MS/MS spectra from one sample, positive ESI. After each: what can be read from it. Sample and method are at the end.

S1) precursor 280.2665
m/z 67.0541   409 (C5H7+) | 69.0698   839 (C5H9+) | 79.0540   159 (C6H7+) | 81.0699   948 (C6H9+) | 83.0856   808 (C6H11+) | 93.0701   248 (C7H9+) | 95.0857   999 (C7H11+) | 97.0649   171 (C6H9O+) | 97.1013   525 (C7H13+) | 100.0759   210 (C5H10NO+) | 107.0858   250 (C8H11+) | 109.1013   607 (C8H13+) | 111.0806   133 (C7H11O+) | 114.0916   161 (C6H12NO+) | 119.0855   165 (C9H11+) | 121.1016   233 (C9H13+) | 123.1171   269 (C9H15+) | 133.1012   199 (C10H13+) | 135.1170   129 (C10H15+) | 147.1170   140 (C11H15+) | 245.2267   160 (C18H29+ (H2O + NH3 lost)) | 263.2374   177 (C18H31O+ (NH3 lost)).
Annotation: The ion is C18H34NO+. Class: Fatty Acyls. Confidence 1.00. RT = 2836 s

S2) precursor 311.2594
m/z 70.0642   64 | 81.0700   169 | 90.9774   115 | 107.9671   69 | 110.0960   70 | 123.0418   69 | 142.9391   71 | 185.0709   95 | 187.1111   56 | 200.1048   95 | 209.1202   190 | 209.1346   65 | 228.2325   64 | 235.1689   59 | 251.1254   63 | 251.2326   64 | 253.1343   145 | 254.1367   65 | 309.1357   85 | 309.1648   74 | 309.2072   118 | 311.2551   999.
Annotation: Small ions: 110.0960 C7H12N+, 81.0700 C6H9+. RT = 2845 s

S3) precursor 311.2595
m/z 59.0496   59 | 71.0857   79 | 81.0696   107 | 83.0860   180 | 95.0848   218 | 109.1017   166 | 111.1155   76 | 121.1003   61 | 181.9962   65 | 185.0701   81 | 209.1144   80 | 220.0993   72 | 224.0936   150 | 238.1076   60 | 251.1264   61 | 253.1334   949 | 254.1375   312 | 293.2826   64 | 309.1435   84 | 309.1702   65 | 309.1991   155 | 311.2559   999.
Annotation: Small ions: 109.1017 C8H13+, 83.0860 C6H11+, 81.0696 C6H9+, 71.0857 C5H11+, 59.0496 C3H7O+. RT = 2847 s

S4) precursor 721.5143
m/z 59.0490   82 (C3H7O+) | 73.0282   62 (C3H5O2+) | 81.0310   68 (C3H6NaO+) | 87.0439   58 (C4H7O2+) | 89.0597   101 (C4H9O2+) | 99.0805   72 (C6H11O+) | 101.0597   71 (C5H9O2+) | 103.0751   127 (C5H11O2+) | 115.0755   95 (C6H11O2+) | 117.0909   124 (C6H13O2+) | 161.1173   61 (C8H17O3+) | 389.2514   64 (C18H38NaO7+) | 433.2773   50 (C20H42NaO8+) | 447.2933   67 (C21H44NaO8+) | 505.3353   49 (C24H50NaO9+) | 535.3440   52 (C25H52NaO10+) | 549.3620   63 (C26H54NaO10+) | 593.3886   53 (C28H58NaO11+) | 607.4019   52 (C29H60NaO11+) | 651.4310   47 (C31H64NaO12+ (C5H10 lost)) | 695.4556   51 | 721.5073   999 (precursor).
Annotation: Best ion formula, uncertain: C36H74NaO12+. Confidence 0.63. RT = 2833 s

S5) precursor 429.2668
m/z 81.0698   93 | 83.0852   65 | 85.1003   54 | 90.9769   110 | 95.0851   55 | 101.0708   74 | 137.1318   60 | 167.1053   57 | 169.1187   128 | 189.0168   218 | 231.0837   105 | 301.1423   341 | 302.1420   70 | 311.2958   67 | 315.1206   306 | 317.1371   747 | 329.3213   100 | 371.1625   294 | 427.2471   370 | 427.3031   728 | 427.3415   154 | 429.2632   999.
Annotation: The ion is C24H38NaO5+. A better scan would help confirm this. RT = 2832 s

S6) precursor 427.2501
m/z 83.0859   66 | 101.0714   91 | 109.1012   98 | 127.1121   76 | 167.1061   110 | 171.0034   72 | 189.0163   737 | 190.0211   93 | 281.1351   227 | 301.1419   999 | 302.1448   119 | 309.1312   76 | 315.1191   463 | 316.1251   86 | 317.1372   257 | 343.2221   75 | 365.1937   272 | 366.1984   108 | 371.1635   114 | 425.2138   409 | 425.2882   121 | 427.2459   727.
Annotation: Small ions: 127.1121 C8H15O+, 109.1012 C8H13+, 101.0714 C4H9N2O+, 83.0859 C6H11+. RT = 2848 s

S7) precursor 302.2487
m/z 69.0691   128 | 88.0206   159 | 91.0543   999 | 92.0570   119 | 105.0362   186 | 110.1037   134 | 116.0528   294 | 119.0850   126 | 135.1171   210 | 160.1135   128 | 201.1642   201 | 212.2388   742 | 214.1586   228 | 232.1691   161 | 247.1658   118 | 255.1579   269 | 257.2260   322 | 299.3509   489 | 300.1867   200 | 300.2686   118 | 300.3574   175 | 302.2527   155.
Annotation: The ion is C18H33NNaO+. Another ion of the same compound would help confirm this. RT = 2841 s

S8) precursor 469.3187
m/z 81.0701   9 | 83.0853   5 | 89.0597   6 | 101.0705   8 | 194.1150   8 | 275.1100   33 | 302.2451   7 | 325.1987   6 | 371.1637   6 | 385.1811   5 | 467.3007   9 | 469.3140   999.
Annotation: Small ions: 101.0705 C4H9N2O+, 89.0597 C4H9O2+, 83.0853 C6H11+, 81.0701 C6H9+. Tentative formulas, best first: C24H46NaO7+ (score 0.12, explains 67%). RT = 2845 s

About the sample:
Acquired on: maXis
Preparation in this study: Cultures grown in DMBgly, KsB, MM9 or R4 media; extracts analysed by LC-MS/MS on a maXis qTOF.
Run details: medium: MM9; run type: medium control
Title: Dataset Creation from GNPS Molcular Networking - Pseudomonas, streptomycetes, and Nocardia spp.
Keywords: paired omics, Pseudomonas, Nocardia, Streptomycetes
